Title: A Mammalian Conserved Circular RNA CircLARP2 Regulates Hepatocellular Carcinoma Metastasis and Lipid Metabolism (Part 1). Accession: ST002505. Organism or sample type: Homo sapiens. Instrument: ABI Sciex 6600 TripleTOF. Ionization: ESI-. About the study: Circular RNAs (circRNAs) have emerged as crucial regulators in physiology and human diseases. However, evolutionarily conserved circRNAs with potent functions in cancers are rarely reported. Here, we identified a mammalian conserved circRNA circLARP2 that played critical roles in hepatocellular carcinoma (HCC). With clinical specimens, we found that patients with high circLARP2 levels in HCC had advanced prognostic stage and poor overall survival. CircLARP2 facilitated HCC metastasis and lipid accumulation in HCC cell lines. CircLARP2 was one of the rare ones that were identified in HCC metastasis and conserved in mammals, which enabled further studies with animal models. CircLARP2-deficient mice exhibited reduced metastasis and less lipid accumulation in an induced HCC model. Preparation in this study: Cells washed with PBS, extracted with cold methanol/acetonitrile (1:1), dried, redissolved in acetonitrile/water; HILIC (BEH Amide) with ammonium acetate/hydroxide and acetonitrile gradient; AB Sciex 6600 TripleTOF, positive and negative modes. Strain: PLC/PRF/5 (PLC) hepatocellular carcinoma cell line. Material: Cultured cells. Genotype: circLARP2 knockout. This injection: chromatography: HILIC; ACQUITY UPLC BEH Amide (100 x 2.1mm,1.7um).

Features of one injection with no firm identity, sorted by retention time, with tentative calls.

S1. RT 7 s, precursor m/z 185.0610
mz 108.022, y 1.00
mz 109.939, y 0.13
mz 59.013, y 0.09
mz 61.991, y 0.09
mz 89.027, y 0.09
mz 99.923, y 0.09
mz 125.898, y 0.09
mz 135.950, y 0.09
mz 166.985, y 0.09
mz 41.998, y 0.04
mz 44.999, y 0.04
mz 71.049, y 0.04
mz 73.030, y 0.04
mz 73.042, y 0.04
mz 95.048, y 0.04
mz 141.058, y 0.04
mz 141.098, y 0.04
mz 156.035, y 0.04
Tentative composition C12H9O2-. The spectrum may be mixed.
Fragment ions: m/z 44.999 CHO2- | m/z 108.022 C6H4O2-•
Chance of each structure for C12H10O2 [M-H]-: 4-Phenoxyphenol, Oc1ccc(Oc2ccccc2)cc1: 22% | 4,4'-Biphenol, Oc1ccc(-c2ccc(O)cc2)cc1: 8% | biphenyl-2,3-diol, Oc1cccc(-c2ccccc2)c1O: 6% | 2-phenoxyphenol, Oc1ccccc1Oc1ccccc1: 3% | something else: 61%

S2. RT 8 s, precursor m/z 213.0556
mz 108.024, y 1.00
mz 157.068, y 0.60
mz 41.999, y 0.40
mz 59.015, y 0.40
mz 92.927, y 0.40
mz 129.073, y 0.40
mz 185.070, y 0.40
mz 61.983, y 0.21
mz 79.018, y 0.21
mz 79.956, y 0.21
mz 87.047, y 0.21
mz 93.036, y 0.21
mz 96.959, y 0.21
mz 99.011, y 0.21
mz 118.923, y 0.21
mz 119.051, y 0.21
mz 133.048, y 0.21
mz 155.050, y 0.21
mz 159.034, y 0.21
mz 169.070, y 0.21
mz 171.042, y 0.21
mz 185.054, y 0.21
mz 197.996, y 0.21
Composition C13H9O3-; not identified further. A better scan would help confirm this. Some main peaks are unassigned, so the spectrum may be mixed. The spectrum may be mixed.

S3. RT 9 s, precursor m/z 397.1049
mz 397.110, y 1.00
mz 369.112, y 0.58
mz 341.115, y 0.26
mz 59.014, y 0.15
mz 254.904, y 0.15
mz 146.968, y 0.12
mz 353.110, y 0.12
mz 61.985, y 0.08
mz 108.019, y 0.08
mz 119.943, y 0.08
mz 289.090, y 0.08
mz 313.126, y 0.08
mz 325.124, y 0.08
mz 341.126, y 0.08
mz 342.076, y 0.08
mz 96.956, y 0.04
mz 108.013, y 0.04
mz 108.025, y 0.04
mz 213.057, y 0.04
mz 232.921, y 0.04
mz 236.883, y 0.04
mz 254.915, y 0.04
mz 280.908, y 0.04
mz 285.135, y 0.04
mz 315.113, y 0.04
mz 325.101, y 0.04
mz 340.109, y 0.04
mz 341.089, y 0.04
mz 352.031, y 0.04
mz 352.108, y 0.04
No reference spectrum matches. Formula: undetermined. Losses from the precursor: CO to 369.112. Low-mass fragments fit 108.019 C4H2N3O-, 59.014 C2H3O2-.

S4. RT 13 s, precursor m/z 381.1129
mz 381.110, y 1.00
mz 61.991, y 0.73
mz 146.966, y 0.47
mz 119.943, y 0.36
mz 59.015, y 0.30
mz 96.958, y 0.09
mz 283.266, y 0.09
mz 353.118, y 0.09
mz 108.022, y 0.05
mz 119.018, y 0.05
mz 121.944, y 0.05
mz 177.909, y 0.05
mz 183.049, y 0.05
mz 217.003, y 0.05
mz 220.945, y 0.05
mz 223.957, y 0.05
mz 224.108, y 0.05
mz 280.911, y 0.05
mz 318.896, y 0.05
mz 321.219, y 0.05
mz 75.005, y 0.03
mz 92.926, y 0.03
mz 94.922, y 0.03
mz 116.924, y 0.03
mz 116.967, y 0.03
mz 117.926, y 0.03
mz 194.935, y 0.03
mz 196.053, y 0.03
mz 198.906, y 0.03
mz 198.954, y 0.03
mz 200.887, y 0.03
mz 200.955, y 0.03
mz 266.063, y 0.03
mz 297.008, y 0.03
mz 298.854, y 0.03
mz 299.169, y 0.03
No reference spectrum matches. Formula: undetermined. Low-mass fragments fit 59.015 C2H3O2-. The spectrum may be mixed.

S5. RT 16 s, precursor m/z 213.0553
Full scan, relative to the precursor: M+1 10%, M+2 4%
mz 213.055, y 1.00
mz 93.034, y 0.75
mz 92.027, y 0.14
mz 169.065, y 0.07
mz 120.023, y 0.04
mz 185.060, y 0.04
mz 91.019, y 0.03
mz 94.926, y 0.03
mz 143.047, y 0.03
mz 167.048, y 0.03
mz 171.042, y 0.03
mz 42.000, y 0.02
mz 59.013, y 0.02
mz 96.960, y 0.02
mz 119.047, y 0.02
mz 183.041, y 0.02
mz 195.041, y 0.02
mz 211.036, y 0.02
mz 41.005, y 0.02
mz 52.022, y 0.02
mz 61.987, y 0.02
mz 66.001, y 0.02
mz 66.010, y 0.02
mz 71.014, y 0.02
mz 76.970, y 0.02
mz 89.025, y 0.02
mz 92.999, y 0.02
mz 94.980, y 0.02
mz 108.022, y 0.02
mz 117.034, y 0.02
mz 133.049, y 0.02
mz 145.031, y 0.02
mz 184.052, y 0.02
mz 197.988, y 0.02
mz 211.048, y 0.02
C13H9O3-; most likely C13H10O3 as [M-H]-. No structure assigned. A better scan would help confirm this.
Fragment ions: m/z 92.027 C6H4O-• | m/z 93.034 C6H5O- | m/z 169.065 C12H9O- (CO2 lost) | m/z 185.060 C12H9O2- (CO lost)
Chance of each structure for C13H10O3 [M-H]-: 4,4'-Dihydroxybenzophenone, O=C(c1ccc(O)cc1)c1ccc(O)cc1: 24% | something else: 76%

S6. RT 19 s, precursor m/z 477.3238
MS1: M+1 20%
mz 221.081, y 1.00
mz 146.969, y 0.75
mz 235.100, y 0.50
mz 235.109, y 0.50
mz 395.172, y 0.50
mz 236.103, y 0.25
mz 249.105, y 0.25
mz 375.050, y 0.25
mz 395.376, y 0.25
Tentative composition C28H45O6-. A better scan would help confirm this. Some main peaks are unassigned, so the spectrum may be mixed.

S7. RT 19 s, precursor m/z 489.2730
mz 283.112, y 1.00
Tentative composition C28H42O5P-. A better scan would help confirm this.

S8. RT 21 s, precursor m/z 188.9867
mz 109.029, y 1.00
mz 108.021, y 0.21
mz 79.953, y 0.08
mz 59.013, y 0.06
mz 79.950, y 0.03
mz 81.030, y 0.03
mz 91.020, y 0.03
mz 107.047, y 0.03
C6H5O5S-; most likely C6H6O5S as [M-H]-. No structure assigned.
Fragment ions: m/z 108.021 C6H4O2-• | m/z 109.029 C6H5O2- (SO3 lost)
Chance of each structure for C6H6O5S [M-H]-: Quinol sulfate, O=S(=O)(O)Oc1ccc(O)cc1: 19% | Dobesilic acid, O=S(=O)(O)c1cc(O)ccc1O: 9% | resorcinol sulfate, O=S(=O)(O)Oc1cccc(O)c1: 6% | something else: 66%

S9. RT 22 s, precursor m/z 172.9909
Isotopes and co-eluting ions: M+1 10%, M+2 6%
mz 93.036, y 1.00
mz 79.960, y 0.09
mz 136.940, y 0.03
Composition C6H5O4S-; not identified further. A better scan would help confirm this.

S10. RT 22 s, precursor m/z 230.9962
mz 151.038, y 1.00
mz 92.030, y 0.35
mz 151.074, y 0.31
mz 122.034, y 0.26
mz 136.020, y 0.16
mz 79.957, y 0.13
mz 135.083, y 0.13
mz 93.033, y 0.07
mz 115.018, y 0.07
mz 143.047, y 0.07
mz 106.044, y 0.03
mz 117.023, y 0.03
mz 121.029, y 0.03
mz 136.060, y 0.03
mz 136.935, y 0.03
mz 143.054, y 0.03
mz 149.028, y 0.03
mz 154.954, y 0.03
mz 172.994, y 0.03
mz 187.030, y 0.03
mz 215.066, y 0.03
Composition C8H7O6S-; not identified further. A better scan would help confirm this. Some main peaks are unassigned, so the spectrum may be mixed.

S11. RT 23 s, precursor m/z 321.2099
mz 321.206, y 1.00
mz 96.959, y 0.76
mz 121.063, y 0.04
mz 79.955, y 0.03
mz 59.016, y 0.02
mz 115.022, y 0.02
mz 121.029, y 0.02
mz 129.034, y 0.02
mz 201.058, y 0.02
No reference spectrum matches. Ranked ion formulas (unconfirmed): C16H33O4S- 0.73. If right, neutral C16H34O4S, [M-H]-.

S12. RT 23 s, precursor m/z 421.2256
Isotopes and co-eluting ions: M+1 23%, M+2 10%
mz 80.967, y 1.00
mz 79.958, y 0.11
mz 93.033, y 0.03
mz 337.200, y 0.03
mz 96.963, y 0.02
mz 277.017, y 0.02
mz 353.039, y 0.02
Composition C20H37O7S-; not identified further. A better scan would help confirm this.

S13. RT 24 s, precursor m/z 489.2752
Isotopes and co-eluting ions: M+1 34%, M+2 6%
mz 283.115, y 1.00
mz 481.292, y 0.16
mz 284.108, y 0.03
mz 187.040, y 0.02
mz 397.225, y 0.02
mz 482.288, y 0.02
Composition C28H42O5P-; not identified further. A better scan would help confirm this. Some main peaks are unassigned, so the spectrum may be mixed.

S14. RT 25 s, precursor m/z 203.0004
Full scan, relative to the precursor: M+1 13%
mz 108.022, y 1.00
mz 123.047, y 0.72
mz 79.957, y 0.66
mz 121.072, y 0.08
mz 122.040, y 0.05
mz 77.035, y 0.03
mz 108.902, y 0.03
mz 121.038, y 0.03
C7H7O5S-; most likely C7H8O5S as [M-H]-. No structure assigned. Class: Organic sulfuric acids and derivatives. A better scan would help confirm this.
Fragment ions: m/z 108.022 C6H4O2-•

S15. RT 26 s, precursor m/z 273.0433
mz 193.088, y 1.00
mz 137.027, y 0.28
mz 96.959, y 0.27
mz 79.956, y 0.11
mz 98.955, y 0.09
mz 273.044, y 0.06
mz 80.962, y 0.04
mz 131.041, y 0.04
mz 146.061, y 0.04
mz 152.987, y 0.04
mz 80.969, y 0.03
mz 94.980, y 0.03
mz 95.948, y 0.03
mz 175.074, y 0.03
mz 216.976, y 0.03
C11H13O6S-; most likely C11H14O6S as [M-H]-. No structure assigned.
Fragment ions: m/z 96.959 HO4S- | m/z 137.027 C4H9O3S- | m/z 152.987 C3H5O5S- | m/z 193.088 C11H13O3- (SO3 lost) | m/z 273.044 precursor
